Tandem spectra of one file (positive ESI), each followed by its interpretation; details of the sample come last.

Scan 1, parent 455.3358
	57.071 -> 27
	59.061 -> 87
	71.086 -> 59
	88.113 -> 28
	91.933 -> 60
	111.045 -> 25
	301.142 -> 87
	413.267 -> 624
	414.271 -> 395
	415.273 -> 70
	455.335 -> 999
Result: Best ion formula, uncertain: C24H48NaO6+. Another ion of the same compound would help confirm this. Much of the strong signal is not assigned to this ion. RT = 366 s

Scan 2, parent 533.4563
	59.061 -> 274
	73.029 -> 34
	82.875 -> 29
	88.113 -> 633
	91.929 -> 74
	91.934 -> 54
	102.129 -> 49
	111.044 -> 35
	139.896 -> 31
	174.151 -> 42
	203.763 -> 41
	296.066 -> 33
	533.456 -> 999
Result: The ion is C32H62NaO4+. Another ion of the same compound would help confirm this. RT = 366 s

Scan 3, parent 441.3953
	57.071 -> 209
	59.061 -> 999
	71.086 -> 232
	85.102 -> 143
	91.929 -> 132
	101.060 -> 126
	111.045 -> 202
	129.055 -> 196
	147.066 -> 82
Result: Likely formula C27H52O4 ([M+H]+, ion C27H53O4+). Much of the strong signal is not assigned to this ion. RT = 366 s

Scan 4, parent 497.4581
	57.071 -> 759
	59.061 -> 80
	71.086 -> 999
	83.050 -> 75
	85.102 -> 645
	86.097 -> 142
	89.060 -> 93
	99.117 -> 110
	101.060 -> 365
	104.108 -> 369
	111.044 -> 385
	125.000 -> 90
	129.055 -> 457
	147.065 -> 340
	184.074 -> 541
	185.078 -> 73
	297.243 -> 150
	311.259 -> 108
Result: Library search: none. No formula scored well. Low-mass fragments fit 104.108 C5H14NO+, 99.117 C7H15+, 89.060 C4H9O2+, 86.097 C5H12N+, 85.102 C6H13+, 71.086 C5H11+, 59.061 C2H7N2+, 57.071 C4H9+. Possible markers: 104.108 (choline). RT = 368 s

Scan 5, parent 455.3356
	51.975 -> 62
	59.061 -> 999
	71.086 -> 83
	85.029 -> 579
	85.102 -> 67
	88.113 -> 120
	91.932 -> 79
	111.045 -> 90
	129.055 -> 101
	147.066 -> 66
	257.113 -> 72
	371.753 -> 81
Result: The ion is C24H48NaO6+. Another ion of the same compound would help confirm this. Much of the strong signal is not assigned to this ion. RT = 372 s

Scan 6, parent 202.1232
	174.092 -> 445 <C11H12NO+ (loss of C2H4)>
	175.095 -> 39
	202.123 -> 999 <C13H16NO+ precursor>
Result: Tentatively 6-ethoxy-2,4-dimethylquinoline, CCOc1ccc2nc(C)cc(C)c2c1 (C13H15NO, [M+H]+). RT = 372 s.
Ranked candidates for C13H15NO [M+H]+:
6-ethoxy-2,4-dimethylquinoline, CCOc1ccc2nc(C)cc(C)c2c1 (67%)
something else (33%)

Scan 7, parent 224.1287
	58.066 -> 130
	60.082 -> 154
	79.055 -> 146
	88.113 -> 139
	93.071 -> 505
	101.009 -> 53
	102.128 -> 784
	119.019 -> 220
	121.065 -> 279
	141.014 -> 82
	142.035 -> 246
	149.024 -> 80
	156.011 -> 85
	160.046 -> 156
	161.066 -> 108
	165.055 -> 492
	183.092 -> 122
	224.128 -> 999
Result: The ion is C12H18NO3+. RT = 374 s

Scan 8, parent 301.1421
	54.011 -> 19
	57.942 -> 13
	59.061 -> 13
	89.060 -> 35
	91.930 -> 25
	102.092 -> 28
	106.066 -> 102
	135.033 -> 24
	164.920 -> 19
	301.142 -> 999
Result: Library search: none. No formula scored well. Low-mass fragments fit 106.066 C7H8N+, 89.060 C4H9O2+, 59.061 C2H7N2+. Possible markers: 89.060 (polyethylene glycol unit). RT = 374 s

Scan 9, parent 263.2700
	86.097 -> 138 <C5H12N+>
	132.139 -> 999 <C7H18NO+>
	133.142 -> 49
	219.175 -> 230
Result: Best ion formula, uncertain: C14H35N2O2+. RT = 375 s

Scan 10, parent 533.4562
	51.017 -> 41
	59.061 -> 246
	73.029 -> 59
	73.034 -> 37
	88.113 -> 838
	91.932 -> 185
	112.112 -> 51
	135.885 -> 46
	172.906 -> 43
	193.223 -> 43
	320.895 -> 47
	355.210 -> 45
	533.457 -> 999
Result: The ion is C32H62NaO4+. Another ion of the same compound would help confirm this. Much of the strong signal is not assigned to this ion. RT = 375 s

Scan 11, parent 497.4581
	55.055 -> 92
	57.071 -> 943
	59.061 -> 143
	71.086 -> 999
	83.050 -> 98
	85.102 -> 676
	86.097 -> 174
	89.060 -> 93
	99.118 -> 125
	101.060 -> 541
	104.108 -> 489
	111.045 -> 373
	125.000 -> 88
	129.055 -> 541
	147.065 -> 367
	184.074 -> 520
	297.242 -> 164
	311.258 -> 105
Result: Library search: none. No formula scored well. Low-mass fragments fit 104.108 C5H14NO+, 99.118 C7H15+, 89.060 C4H9O2+, 86.097 C5H12N+, 85.102 C6H13+, 71.086 C5H11+, 59.061 C2H7N2+, 57.071 C4H9+, 55.055 C4H7+. Possible markers: 104.108 (choline). RT = 376 s

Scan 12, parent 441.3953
	57.071 -> 167 <C4H9+>
	59.061 -> 999
	71.086 -> 316 <C5H11+>
	85.102 -> 180 <C6H13+>
	88.113 -> 52
	91.931 -> 137
	101.060 -> 282 <C5H9O2+>
	111.045 -> 209 <C6H7O2+>
	129.055 -> 283 <C6H9O3+>
	147.065 -> 206 <C6H11O4+>
Result: Likely formula C27H52O4 ([M+H]+, ion C27H53O4+). Likely class: Fatty Acyls. RT = 378 s.
Ranked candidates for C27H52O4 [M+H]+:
CCCCCCCCCCCCCOC(=O)CCCCC(=O)OCCCCCCCC (in silico) (14%)
something else (86%)

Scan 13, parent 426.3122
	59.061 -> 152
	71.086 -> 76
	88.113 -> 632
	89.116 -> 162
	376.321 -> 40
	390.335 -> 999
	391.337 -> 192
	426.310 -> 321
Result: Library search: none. No formula scored well. Low-mass fragments fit 88.113 C5H14N+, 71.086 C5H11+, 59.061 C2H7N2+. RT = 379 s

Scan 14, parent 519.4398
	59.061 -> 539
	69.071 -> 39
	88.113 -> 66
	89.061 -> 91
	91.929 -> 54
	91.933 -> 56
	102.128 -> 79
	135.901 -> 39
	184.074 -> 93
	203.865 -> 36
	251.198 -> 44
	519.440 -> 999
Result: The ion is C31H60NaO4+. Another ion of the same compound would help confirm this. RT = 380 s

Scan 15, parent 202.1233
	174.092 -> 416 <C11H12NO+ (loss of C2H4)>
	175.095 -> 36
	202.123 -> 999 <C13H16NO+ precursor>
Result: Tentatively 6-ethoxy-2,4-dimethylquinoline, CCOc1ccc2nc(C)cc(C)c2c1 (C13H15NO, [M+H]+). RT = 381 s.
Ranked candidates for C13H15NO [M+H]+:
6-ethoxy-2,4-dimethylquinoline, CCOc1ccc2nc(C)cc(C)c2c1 (66%)
something else (34%)

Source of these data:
Species: Homo sapiens
Mass spectrometer: Q-Exactive
Preparation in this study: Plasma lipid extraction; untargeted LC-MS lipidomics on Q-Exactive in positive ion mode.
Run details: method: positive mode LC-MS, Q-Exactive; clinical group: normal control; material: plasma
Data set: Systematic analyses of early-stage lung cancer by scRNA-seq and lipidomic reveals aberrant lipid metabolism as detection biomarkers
